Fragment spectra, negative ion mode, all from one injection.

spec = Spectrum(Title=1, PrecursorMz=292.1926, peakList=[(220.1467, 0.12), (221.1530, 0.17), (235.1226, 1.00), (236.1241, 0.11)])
C17H26NO3-; most likely C17H27NO3 as [M-H]-. No structure assigned. It comes off at 6.3 min.

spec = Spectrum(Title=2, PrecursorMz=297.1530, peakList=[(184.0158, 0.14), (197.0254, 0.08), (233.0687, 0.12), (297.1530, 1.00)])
The ion is C16H25O3S-. This scan alone may not settle the call. It comes off at 6.5 min.

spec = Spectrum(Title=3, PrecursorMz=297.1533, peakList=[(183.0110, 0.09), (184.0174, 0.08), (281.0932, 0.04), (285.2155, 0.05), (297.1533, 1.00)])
Ion formula probably C16H25O3S-. This scan alone may not settle the call. It comes off at 6.6 min.

spec = Spectrum(Title=4, PrecursorMz=297.1538, peakList=[(170.0074, 0.02), (183.0131, 0.16, "C8H7O3S-"), (184.0191, 0.03), (190.9411, 0.02), (198.0357, 0.03, "C9H10O3S-•"), (233.1935, 0.02), (297.1540, 1.00, "precursor")])
Tentatively C10-LAS, CCCCCCC(CCC)c1ccc(S(=O)(=O)O)cc1 or a related isomer (C16H26O3S, [M-H]-). This scan alone may not settle the call. It comes off at 6.7 min.

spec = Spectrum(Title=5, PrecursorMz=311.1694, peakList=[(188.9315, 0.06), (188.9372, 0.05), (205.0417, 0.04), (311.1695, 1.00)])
The ion is C17H27O3S-. This scan alone may not settle the call. It comes off at 6.7 min.

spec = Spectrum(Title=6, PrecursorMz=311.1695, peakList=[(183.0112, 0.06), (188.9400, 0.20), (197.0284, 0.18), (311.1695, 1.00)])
Ion formula probably C17H27O3S-. It comes off at 6.8 min.

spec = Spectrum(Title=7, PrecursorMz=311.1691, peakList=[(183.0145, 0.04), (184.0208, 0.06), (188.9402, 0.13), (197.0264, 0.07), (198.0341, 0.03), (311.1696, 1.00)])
The ion is C17H27O3S-. This scan alone may not settle the call. It comes off at 6.8 min.

spec = Spectrum(Title=8, PrecursorMz=311.1694, PrecursorCharge="1-", peakList=[(183.0131, 0.05, "C8H7O3S-"), (183.1608, 0.03), (198.0349, 0.03, "C9H10O3S-•"), (311.1693, 1.00, "precursor")])
C17H27O3S-; most likely C17H28O3S as [M-H]-. No structure assigned. It comes off at 6.8 min.
Chance of each structure for C17H28O3S [M-H]-: 4-undecan-3-ylbenzenesulfonic acid, CCCCCCCCC(CC)c1ccc(S(=O)(=O)O)cc1, p=28%; 4-undecylbenzenesulfonic acid, CCCCCCCCCCCc1ccc(S(=O)(=O)O)cc1, p=4%; C11-LAS, CCCCCCC(CCCC)c1ccc(S(=O)(=O)O)cc1, p=3%; none of these, p=65%

spec = Spectrum(Title=9, PrecursorMz=311.1691, PrecursorCharge="1-", peakList=[(183.0128, 0.09, "C8H7O3S-"), (188.9389, 0.02), (198.0368, 0.02), (307.9899, 0.01), (311.1688, 1.00, "precursor")])
Tentatively 4-undecan-3-ylbenzenesulfonic acid, CCCCCCCCC(CC)c1ccc(S(=O)(=O)O)cc1 or a related isomer (C17H28O3S, [M-H]-). It comes off at 6.8 min.
Chance of each structure for C17H28O3S [M-H]-: 4-undecan-3-ylbenzenesulfonic acid, CCCCCCCCC(CC)c1ccc(S(=O)(=O)O)cc1, p=37%; C11-LAS, CCCCCCC(CCCC)c1ccc(S(=O)(=O)O)cc1, p=4%; 4-undecylbenzenesulfonic acid, CCCCCCCCCCCc1ccc(S(=O)(=O)O)cc1, p=3%; none of these, p=56%

spec = Spectrum(Title=10, PrecursorMz=311.1691, PrecursorCharge="1-", peakList=[(183.0123, 0.10, "C8H7O3S-"), (184.0169, 0.01), (188.9350, 0.01), (197.0286, 0.01, "C9H9O3S-"), (311.1688, 1.00, "precursor")])
Tentatively 4-undecylbenzenesulfonic acid, CCCCCCCCCCCc1ccc(S(=O)(=O)O)cc1 or a related isomer (C17H28O3S, [M-H]-). Class: Benzene and substituted derivatives. It comes off at 6.8 min.
Chance of each structure for C17H28O3S [M-H]-: 4-undecylbenzenesulfonic acid, CCCCCCCCCCCc1ccc(S(=O)(=O)O)cc1, p=56%; 4-undecan-3-ylbenzenesulfonic acid, CCCCCCCCC(CC)c1ccc(S(=O)(=O)O)cc1, p=5%; C11-LAS, CCCCCCC(CCCC)c1ccc(S(=O)(=O)O)cc1, p=4%; none of these, p=35%

spec = Spectrum(Title=11, PrecursorMz=311.1690, PrecursorCharge="1-", peakList=[(170.0051, 0.01), (183.0122, 0.10, "C8H7O3S-"), (184.0172, 0.01), (188.9396, 0.01), (239.0741, 0.01, "C12H15O3S- loss of C5H12"), (311.1696, 1.00, "precursor")])
Tentatively 4-undecylbenzenesulfonic acid, CCCCCCCCCCCc1ccc(S(=O)(=O)O)cc1 or a related isomer (C17H28O3S, [M-H]-). Class: Benzene and substituted derivatives. It comes off at 6.9 min.
Chance of each structure for C17H28O3S [M-H]-: 4-undecylbenzenesulfonic acid, CCCCCCCCCCCc1ccc(S(=O)(=O)O)cc1, p=56%; C11-LAS, CCCCCCC(CCCC)c1ccc(S(=O)(=O)O)cc1, p=8%; 4-undecan-3-ylbenzenesulfonic acid, CCCCCCCCC(CC)c1ccc(S(=O)(=O)O)cc1, p=5%; none of these, p=31%

spec = Spectrum(Title=12, PrecursorMz=311.1692, PrecursorCharge="1-", peakList=[(126.9048, 0.01), (150.0816, 0.01), (162.9554, 0.01), (174.1262, 0.01), (183.0127, 0.09, "C8H7O3S-"), (184.0175, 0.02), (188.9388, 0.01), (198.0358, 0.01), (309.0272, 0.01), (311.1689, 1.00, "precursor")])
Tentatively 4-undecylbenzenesulfonic acid, CCCCCCCCCCCc1ccc(S(=O)(=O)O)cc1 or a related isomer (C17H28O3S, [M-H]-). Class: Benzene and substituted derivatives. This scan alone may not settle the call. It comes off at 6.9 min.
Chance of each structure for C17H28O3S [M-H]-: 4-undecylbenzenesulfonic acid, CCCCCCCCCCCc1ccc(S(=O)(=O)O)cc1, p=51%; C11-LAS, CCCCCCC(CCCC)c1ccc(S(=O)(=O)O)cc1, p=7%; 4-undecan-3-ylbenzenesulfonic acid, CCCCCCCCC(CC)c1ccc(S(=O)(=O)O)cc1, p=4%; none of these, p=38%

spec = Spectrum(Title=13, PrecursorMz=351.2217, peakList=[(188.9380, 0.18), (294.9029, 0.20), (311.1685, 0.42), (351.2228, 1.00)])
The ion is C17H35O5S-. This scan alone may not settle the call. The spectrum may be mixed. It comes off at 6.9 min.

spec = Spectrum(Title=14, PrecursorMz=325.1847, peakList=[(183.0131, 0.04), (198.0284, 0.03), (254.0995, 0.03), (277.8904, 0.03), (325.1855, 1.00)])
C18H29O3S-; most likely C18H30O3S as [M-H]-. No structure assigned. It comes off at 7.0 min.

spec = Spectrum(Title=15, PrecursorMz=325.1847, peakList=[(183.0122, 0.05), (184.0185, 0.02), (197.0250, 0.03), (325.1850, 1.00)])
The ion is C18H29O3S-. This scan alone may not settle the call. It comes off at 7.0 min.

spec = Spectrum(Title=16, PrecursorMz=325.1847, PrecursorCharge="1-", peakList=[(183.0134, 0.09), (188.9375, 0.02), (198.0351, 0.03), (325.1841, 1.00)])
Ion formula probably C18H29O3S-. This scan alone may not settle the call. It comes off at 7.1 min.

spec = Spectrum(Title=17, PrecursorMz=325.1850, PrecursorCharge="1-", peakList=[(183.0119, 0.07, "C8H7O3S-"), (185.0936, 0.01), (198.0367, 0.01), (239.0744, 0.01, "C12H15O3S- loss of C6H14"), (325.1850, 1.00, "precursor")])
C18H29O3S-; most likely C18H30O3S as [M-H]-. No structure assigned. Class: Benzene and substituted derivatives. It comes off at 7.1 min.
Chance of each structure for C18H30O3S [M-H]-: 4-dodecan-3-ylbenzenesulfonic acid, CCCCCCCCCC(CC)c1ccc(S(=O)(=O)O)cc1, p=37%; 2-dodecylbenzenesulfonic acid, CCCCCCCCCCCCc1ccccc1S(=O)(=O)O, p=5%; Dodecylbenzenesulfonic acid, CCCCCCCCCCCCc1ccc(S(=O)(=O)O)cc1, p=4%; none of these, p=54%

spec = Spectrum(Title=18, PrecursorMz=325.1849, PrecursorCharge="1-", peakList=[(183.0126, 0.06, "C8H7O3S-"), (184.0150, 0.01), (201.0707, 0.01), (325.1845, 1.00, "precursor")])
Tentatively Dodecylbenzenesulfonic acid, CCCCCCCCCCCCc1ccc(S(=O)(=O)O)cc1 or a related isomer (C18H30O3S, [M-H]-). Class: Benzene and substituted derivatives. It comes off at 7.2 min.
Chance of each structure for C18H30O3S [M-H]-: Dodecylbenzenesulfonic acid, CCCCCCCCCCCCc1ccc(S(=O)(=O)O)cc1, p=37%; 4-dodecan-3-ylbenzenesulfonic acid, CCCCCCCCCC(CC)c1ccc(S(=O)(=O)O)cc1, p=9%; 2-dodecylbenzenesulfonic acid, CCCCCCCCCCCCc1ccccc1S(=O)(=O)O, p=6%; 4-(4,6,8-trimethylnonan-2-yl)benzenesulfonic acid, CC(C)CC(C)CC(C)CC(C)c1ccc(S(=O)(=O)O)cc1, p=5%; none of these, p=43%

spec = Spectrum(Title=19, PrecursorMz=325.1849, PrecursorCharge="1-", peakList=[(160.0159, 0.01), (170.0037, 0.01, "C7H6O3S-•"), (183.0125, 0.04, "C8H7O3S-"), (184.0162, 0.01), (185.0252, 0.01), (198.0330, 0.01), (325.1849, 1.00, "precursor")])
Tentatively 4-dodecan-6-ylbenzenesulfonic acid, CCCCCCC(CCCCC)c1ccc(S(=O)(=O)O)cc1 or a related isomer (C18H30O3S, [M-H]-). Class: Benzene and substituted derivatives. It comes off at 7.2 min.
Chance of each structure for C18H30O3S [M-H]-: 4-dodecan-3-ylbenzenesulfonic acid, CCCCCCCCCC(CC)c1ccc(S(=O)(=O)O)cc1, p=30%; 4-dodecan-2-ylbenzenesulfonic acid, CCCCCCCCCCC(C)c1ccc(S(=O)(=O)O)cc1, p=9%; 4-dodecan-6-ylbenzenesulfonic acid, CCCCCCC(CCCCC)c1ccc(S(=O)(=O)O)cc1, p=3%; 4-(4,6,8-trimethylnonan-3-yl)benzenesulfonic acid, CCC(c1ccc(S(=O)(=O)O)cc1)C(C)CC(C)CC(C)C, p=3%; none of these, p=55%

spec = Spectrum(Title=20, PrecursorMz=463.2911, peakList=[(227.2022, 1.00, "C14H27O2-"), (228.2087, 0.37), (253.0939, 0.21, "C9H17O8-"), (339.1964, 0.19)])
A weak lead: MGMG 14:0, C23H44O9, [M-H]-. It comes off at 7.4 min.

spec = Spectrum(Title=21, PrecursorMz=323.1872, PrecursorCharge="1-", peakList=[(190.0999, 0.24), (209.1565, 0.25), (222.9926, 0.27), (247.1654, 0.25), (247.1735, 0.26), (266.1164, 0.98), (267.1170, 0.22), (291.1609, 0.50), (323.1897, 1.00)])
Neutral losses: CH4O to 291.1609. Ranked ion formulas (unconfirmed): C18H27O5- (47% of fragment height). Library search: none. It comes off at 7.7 min.

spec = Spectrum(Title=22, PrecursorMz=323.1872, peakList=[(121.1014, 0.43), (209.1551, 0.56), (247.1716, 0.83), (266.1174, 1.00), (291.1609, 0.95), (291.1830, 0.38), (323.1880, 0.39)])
The ion is C18H27O5-. It comes off at 7.7 min.

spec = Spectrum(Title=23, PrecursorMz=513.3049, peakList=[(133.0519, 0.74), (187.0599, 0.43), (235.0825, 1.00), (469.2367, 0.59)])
Ion formula probably C25H46NaO9-. Another ion of the same compound would help confirm this. It comes off at 8.0 min.

spec = Spectrum(Title=24, PrecursorMz=513.3042, peakList=[(101.0248, 0.30, "C4H5O3-"), (115.0400, 0.20, "C5H7O3-"), (119.0353, 0.19, "C4H7O4-"), (133.0508, 0.27, "C5H9O4-"), (157.0508, 0.67, "C7H9O4-"), (235.0838, 1.00), (236.0879, 0.35), (255.2334, 0.17, "C16H31O2-"), (275.0777, 0.34, "C11H15O8-"), (337.2339, 0.23)])
Ion formula probably C25H46NaO9-. Another ion of the same compound would help confirm this. It comes off at 8.1 min.

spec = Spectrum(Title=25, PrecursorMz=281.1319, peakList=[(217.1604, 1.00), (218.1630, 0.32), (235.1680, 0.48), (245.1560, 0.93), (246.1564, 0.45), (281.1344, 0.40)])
Ion formula probably C16H22ClO2-. It comes off at 8.1 min.

spec = Spectrum(Title=26, PrecursorMz=263.1662, peakList=[(204.1523, 0.24, "C14H20O-•"), (205.1512, 0.20), (205.1604, 0.47, "C14H21O- loss of C2H2O2"), (263.1660, 1.00, "precursor")])
Ion formula probably C16H23O3-. It comes off at 8.3 min.
Chance of each structure for C16H24O3 [M-H]-: 2-(4-octylphenoxy)acetic acid, CCCCCCCCc1ccc(OCC(=O)O)cc1, p=18%; 2-(3-octylphenoxy)acetic acid, CCCCCCCCc1cccc(OCC(=O)O)c1, p=3%; none of these, p=79%

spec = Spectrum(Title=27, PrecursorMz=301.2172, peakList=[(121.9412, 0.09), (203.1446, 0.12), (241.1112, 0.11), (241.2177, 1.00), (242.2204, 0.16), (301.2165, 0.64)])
C20H29O2-; most likely C20H30O2 as [M-H]-. No structure assigned. It comes off at 8.5 min.

spec = Spectrum(Title=28, PrecursorMz=407.2651, peakList=[(152.9683, 0.08, "C2HO8-"), (389.2548, 1.00, "C20H37O7- loss of H2O"), (390.2587, 0.49), (391.2508, 0.09), (407.2658, 0.38, "precursor")])
Ion formula probably C20H39O8-. This scan alone may not settle the call. It comes off at 8.5 min.

spec = Spectrum(Title=29, PrecursorMz=407.2637, peakList=[(389.2552, 1.00, "C20H37O7- loss of H2O"), (390.2560, 0.35), (391.2488, 0.06), (407.2654, 0.31, "precursor")])
Ion formula probably C20H39O8-. This scan alone may not settle the call. It comes off at 8.8 min.

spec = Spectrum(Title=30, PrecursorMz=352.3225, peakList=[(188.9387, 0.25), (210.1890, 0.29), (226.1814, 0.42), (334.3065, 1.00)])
Ion formula probably C22H42NO2-. It comes off at 8.8 min.

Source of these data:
Organism: Asparagopsis taxiformis
Mass spectrometer: Bruker timsTOF
Sampling year: 2022
Extract: crude extract
Material: gametophyte thalli
Time: Summer
Sample metadata: sample source: sample
Data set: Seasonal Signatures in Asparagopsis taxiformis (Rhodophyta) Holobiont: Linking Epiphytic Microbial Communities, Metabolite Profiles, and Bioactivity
